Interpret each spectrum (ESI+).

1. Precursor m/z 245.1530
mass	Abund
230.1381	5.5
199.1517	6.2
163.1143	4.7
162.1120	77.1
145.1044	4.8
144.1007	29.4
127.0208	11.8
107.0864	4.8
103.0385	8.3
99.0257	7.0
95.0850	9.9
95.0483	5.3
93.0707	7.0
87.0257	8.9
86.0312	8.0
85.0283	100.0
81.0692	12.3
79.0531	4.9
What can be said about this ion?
Low-mass fragments fit 95.0850 C7H11+, 85.0283 C4H5O2+, 81.0692 C6H9+. tR 4.4 min.

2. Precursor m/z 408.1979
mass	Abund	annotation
373.1558	16.6
331.1519	15.7
325.1388	20.1	C15H21N2O6+ loss of CH9NO3
324.1559	27.4
307.1273	20.3	C15H19N2O5+ loss of CH11NO4
229.1177	15.0	C10H17N2O4+ loss of C6H13NO5
213.0914	17.0	C14H13O2+ loss of C2H17N3O7
212.0920	52.3	C10H14NO4+ loss of C6H16N2O5
187.1087	28.1
167.0862	17.7
166.0864	100.0	C9H12NO2+
165.0645	15.0	C8H9N2O2+
144.0654	56.4	C6H10NO3+
141.1026	28.8	C7H13N2O+
132.1001	18.1
120.0804	33.1	C8H10N+
110.0228	26.0	C5H4NO2+
96.0447	24.6	C5H6NO+
What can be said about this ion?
C16H30N3O9+; most likely C16H29N3O9 as [M+H]+. No structure assigned. Confidence 0.75. tR 0.5 min.

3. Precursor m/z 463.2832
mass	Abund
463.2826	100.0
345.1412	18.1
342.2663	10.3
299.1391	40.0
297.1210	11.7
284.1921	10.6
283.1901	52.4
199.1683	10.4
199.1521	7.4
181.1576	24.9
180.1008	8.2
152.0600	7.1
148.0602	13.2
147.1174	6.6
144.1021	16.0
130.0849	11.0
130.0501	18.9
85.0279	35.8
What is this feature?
Low-mass fragments fit 148.0602 C5H10NO4+, 144.1021 C7H14NO2+, 130.0501 C5H8NO3+, 85.0279 C4H5O2+. tR 4.2 min.

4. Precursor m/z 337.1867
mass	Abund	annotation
337.1900	9.2	C16H25N4O4+ (precursor)
278.1330	5.2
277.1556	4.0
232.0936	3.3
208.0694	12.0
207.0645	100.0	C11H11O4+ loss of C5H14N4
192.0988	3.1
176.0419	4.4
175.0391	76.1	C10H7O3+ loss of C6H18N4O
147.0434	21.5	C9H7O2+ loss of C7H18N4O2
131.1294	4.4	C5H15N4+
120.0803	5.6	C8H10N+
119.0471	7.2
114.1042	6.8
Identity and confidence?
Tentatively Sinapoylagmatine, COc1cc(C=CC(=O)NCCCCN=C(N)N)cc(OC)c1O (C16H24N4O4, [M+H]+). Confidence 0.65. tR 2.8 min.
Candidates for C16H24N4O4 [M+H]+, with the chance of each: Sinapoylagmatine, COc1cc(C=CC(=O)NCCCCN=C(N)N)cc(OC)c1O: 0.65; other: 0.35

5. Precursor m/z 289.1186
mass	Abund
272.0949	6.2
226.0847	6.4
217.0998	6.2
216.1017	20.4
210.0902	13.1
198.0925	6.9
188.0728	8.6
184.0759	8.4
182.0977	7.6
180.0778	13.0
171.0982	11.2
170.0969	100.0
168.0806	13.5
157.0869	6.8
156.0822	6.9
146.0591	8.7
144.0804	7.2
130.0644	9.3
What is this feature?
Low-mass fragments fit 144.0804 C10H10N+, 130.0644 C9H8N+. tR 2.3 min.

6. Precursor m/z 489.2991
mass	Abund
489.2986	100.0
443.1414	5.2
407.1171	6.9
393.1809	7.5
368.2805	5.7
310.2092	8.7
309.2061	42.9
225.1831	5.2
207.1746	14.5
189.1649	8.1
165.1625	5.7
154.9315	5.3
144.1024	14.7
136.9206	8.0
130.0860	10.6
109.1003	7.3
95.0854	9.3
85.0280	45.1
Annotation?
Low-mass fragments fit 130.0860 C6H12NO2+, 109.1003 C8H13+, 95.0854 C7H11+, 85.0280 C4H5O2+. tR 4.4 min.

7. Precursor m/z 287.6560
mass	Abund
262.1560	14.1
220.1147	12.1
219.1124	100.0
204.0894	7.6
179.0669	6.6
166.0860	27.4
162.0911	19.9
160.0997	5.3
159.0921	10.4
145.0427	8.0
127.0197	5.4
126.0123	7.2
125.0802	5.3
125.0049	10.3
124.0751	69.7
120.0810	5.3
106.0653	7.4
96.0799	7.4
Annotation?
No confident match or formula. tR 3.2 min.

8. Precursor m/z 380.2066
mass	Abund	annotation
380.2083	49.6	C20H30NO6+ (precursor)
352.8037	5.6
276.1329	19.7
275.1280	100.0	C16H19O4+ loss of C4H11NO2
260.1224	13.4
191.1067	35.3	C12H15O2+ loss of C8H15NO4
188.0685	6.4
180.1021	43.8	C10H14NO2+
177.1267	18.8	C12H17O+
173.0961	21.6	C12H13O+
163.0734	14.8
160.1093	5.6
159.1167	5.7	C12H15+
146.1038	10.9
145.1009	48.8	C11H13+
124.0745	9.0	C7H10NO+
117.0705	18.3	C9H9+
85.0289	40.7	C4H5O2+
What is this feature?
C20H30NO6+; most likely C20H29NO6 as [M+H]+. No structure assigned. Confidence 0.88. tR 3.5 min.
Candidates for C20H29NO6 [M+H]+, with the chance of each: CC(Cc1ccc(C(C)C(=O)O)cc1)C(=O)OC(CC(=O)[O-])C[N+](C)(C)C (in silico): 0.12; CC(Cc1ccc(C(C)C(=O)OC(CC(=O)[O-])C[N+](C)(C)C)cc1)C(=O)O (in silico): 0.06; other: 0.82

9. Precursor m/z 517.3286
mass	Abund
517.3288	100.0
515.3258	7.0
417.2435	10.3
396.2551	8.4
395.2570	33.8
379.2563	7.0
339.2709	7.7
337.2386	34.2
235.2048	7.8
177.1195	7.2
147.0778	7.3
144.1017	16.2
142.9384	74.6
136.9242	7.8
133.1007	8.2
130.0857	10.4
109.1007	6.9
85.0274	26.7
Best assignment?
Low-mass fragments fit 144.1017 C7H14NO2+, 133.1007 C10H13+, 130.0857 C6H12NO2+, 109.1007 C8H13+. tR 4.9 min.

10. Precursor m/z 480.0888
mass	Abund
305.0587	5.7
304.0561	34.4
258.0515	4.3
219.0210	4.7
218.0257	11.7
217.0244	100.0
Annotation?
Losses from the precursor: C6H8O6 to 304.0561. Ranked ion formulas (unconfirmed): C20H22N3O7S2+ (score 0.17, explains 96%). tR 1.0 min.

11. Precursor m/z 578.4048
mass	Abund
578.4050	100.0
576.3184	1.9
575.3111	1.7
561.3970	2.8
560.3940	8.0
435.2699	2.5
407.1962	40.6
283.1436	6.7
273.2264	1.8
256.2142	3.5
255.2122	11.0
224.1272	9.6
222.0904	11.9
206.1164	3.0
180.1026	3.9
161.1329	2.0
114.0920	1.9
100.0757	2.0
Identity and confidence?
Best ion formula, uncertain: C33H56NO7+. tR 4.0 min.

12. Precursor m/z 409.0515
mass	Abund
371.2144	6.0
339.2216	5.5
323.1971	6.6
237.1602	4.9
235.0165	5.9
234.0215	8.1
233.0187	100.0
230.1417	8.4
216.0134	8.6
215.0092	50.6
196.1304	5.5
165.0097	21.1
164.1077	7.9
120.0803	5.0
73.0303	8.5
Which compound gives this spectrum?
Losses from the precursor: C6H8O6 to 233.0187. Low-mass fragments fit 120.0803 C8H10N+. Ranked ion formulas (unconfirmed): C8H19N4O11P2+ (score 0.22, explains 61%). tR 1.6 min.

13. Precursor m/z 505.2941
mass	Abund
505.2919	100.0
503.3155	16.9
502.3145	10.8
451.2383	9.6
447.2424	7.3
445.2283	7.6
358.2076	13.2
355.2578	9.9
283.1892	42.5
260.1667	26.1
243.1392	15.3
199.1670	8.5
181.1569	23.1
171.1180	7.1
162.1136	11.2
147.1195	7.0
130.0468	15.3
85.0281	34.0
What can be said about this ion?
Low-mass fragments fit 85.0281 C4H5O2+. tR 4.8 min.

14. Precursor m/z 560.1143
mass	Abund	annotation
202.0348	4.9
201.0403	9.6
200.0375	100.0
185.0520	23.8	C8H7F2N2O+
168.0653	5.0
153.0779	8.6
138.0547	28.5	C7H8NO2+
Which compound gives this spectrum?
Best ion formula, uncertain: C22H24F2N3O10S+. Confidence 0.75. tR 3.0 min.

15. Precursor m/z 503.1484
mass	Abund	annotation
503.1441	32.9	C24H27N2O8S+ (precursor)
424.1957	26.8
423.1908	100.0	C24H27N2O5+ loss of SO3
320.0801	22.8	C12H18NO7S+ loss of C12H9NO
301.1505	10.0
283.1463	47.3
276.0518	9.3
241.1254	14.1
240.1223	83.9	C12H18NO4+
222.0913	42.7	C15H12NO+
210.0912	11.0	C14H12NO+
196.0986	19.7	C13H12N2+•
196.0744	8.1	C13H10NO+
194.0952	11.8	C14H12N+
184.0735	11.1
180.1029	9.5
124.0775	7.8
100.0746	22.8	C5H10NO+
Best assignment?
Tentatively COc1cc(OS(=O)(=O)O)ccc1OCCNCC(O)COc1cccc2[nH]c3ccccc3c12 or a related isomer (C24H26N2O8S, [M+H]+). Confidence 0.52. tR 3.9 min.
Candidates for C24H26N2O8S [M+H]+, with the chance of each: COc1cc(OS(=O)(=O)O)ccc1OCCNCC(O)COc1cccc2[nH]c3ccccc3c12: 0.31; COc1ccc(OS(=O)(=O)O)cc1OCCNCC(O)COc1cccc2[nH]c3ccccc3c12: 0.19; other: 0.50

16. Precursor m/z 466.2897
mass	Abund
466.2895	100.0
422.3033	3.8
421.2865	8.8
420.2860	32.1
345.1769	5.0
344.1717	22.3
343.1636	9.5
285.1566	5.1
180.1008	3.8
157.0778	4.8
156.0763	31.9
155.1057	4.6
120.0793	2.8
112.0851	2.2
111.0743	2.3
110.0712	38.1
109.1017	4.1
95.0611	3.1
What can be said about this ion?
Low-mass fragments fit 156.0763 C6H10N3O2+, 110.0712 C5H8N3+. Ranked ion formulas (unconfirmed): C24H40N3O6+ (score 0.28, explains 50%). tR 3.7 min.

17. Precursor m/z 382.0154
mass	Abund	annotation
210.0191	5.9
208.0983	4.2
201.1345	4.1
185.0973	4.0
180.0993	7.0
171.9859	4.2
170.9858	55.7	C5H3N2O3S+ from *C(=O)Nc1ncc(C(=O)O)s1
168.9965	7.0
166.0863	13.5
153.0012	9.0
146.0099	4.1
145.0056	100.0	C4H5N2O2S+ from *Nc1ncc(C(=O)O)s1
142.0802	5.1
105.0702	5.4	C8H9+
101.0168	8.5	C3H5N2S+
What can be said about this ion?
[M+H]+ of C14H11N3O6S2, probably 5'-Carboxy meloxicam, CN1C(C(=O)Nc2ncc(C(=O)O)s2)=C(O)c2ccccc2S1(=O)=O. Likely class: Benzothiazines. Confidence 0.76. tR 4.4 min.
Candidates for C14H11N3O6S2 [M+H]+, with the chance of each: 5'-Carboxy meloxicam, CN1C(C(=O)Nc2ncc(C(=O)O)s2)=C(O)c2ccccc2S1(=O)=O: 0.76; other: 0.24

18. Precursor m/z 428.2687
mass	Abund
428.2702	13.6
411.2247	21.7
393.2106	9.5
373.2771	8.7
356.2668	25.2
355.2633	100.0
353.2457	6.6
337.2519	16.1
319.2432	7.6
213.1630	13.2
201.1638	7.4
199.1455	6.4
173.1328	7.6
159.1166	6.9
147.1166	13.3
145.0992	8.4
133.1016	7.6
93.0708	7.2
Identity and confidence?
Low-mass fragments fit 159.1166 C12H15+, 147.1166 C11H15+. tR 4.6 min.

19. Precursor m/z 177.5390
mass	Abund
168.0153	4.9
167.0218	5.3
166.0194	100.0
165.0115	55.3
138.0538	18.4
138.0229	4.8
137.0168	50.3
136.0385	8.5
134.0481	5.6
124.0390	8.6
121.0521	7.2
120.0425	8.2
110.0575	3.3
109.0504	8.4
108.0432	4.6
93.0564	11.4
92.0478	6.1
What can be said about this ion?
Unassigned. tR 3.8 min.

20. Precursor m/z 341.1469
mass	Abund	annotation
341.1466	55.4	C17H22N2NaO4+ (precursor)
313.1493	7.0
218.0734	10.3
217.0709	100.0	C10H12NNaO3+•
202.0823	7.7	C10H13NNaO2+ loss of C7H9NO2
187.0936	4.2	C7H16NaO4+ loss of C10H6N2
182.0806	4.5	C9H12NO3+ loss of C8H10NNaO
147.0664	4.4
130.0634	4.5
84.0792	7.7
Annotation?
C17H22N2NaO4+; most likely C17H22N2O4 as [M+Na]+. No structure assigned. Another ion of the same compound would help confirm this. Confidence 0.82. tR 3.7 min.

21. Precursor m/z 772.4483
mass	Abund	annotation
772.4506	3.3	C39H66NO14+ (precursor)
756.4464	10.7
755.4403	46.0
754.4381	100.0	C39H64NO13+ loss of H2O
592.3864	7.6
Annotation?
C39H66NO14+; most likely C39H65NO14 as [M+H]+. No structure assigned. Confidence 0.77. tR 3.1 min.

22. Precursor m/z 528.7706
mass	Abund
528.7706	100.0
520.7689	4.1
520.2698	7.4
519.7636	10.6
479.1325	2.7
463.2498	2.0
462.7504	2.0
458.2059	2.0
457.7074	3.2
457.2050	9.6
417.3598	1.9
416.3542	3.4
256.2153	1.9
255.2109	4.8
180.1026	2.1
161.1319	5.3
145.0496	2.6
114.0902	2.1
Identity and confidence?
Low-mass fragments fit 161.1319 C12H17+. tR 4.0 min.

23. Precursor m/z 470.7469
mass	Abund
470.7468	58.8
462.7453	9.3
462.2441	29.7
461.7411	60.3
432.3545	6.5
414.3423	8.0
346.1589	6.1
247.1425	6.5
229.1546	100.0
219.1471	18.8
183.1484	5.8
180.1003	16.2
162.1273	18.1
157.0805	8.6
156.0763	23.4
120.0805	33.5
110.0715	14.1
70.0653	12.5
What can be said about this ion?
Low-mass fragments fit 162.1273 C11H16N+, 156.0763 C6H10N3O2+, 120.0805 C8H10N+, 70.0653 C4H8N+. tR 3.7 min.

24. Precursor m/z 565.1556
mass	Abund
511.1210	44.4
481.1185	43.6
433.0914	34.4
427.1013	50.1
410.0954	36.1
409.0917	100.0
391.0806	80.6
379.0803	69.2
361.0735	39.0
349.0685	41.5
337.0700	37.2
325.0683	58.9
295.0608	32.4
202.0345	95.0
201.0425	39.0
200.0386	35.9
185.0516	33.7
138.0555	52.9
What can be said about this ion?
No annotation. tR 3.0 min.

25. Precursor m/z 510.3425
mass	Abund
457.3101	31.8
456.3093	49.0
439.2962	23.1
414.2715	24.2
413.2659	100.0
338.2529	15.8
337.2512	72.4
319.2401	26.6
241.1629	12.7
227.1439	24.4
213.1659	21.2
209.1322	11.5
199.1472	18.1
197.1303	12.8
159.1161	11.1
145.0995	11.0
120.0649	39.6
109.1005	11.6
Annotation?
The ion is C28H48NO7+. This scan alone may not settle the call. tR 4.7 min.

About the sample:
Species: Homo sapiens
Instrument: maXis
Preparation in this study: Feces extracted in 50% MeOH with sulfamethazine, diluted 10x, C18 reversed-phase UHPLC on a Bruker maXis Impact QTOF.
This injection: extract: 50% methanol; clinical group: HIV infection with opioid and methamphetamine addiction; method: C18 RP-UHPLC, Bruker maXis Impact; treatment: with buffer; material: feces
Dataset: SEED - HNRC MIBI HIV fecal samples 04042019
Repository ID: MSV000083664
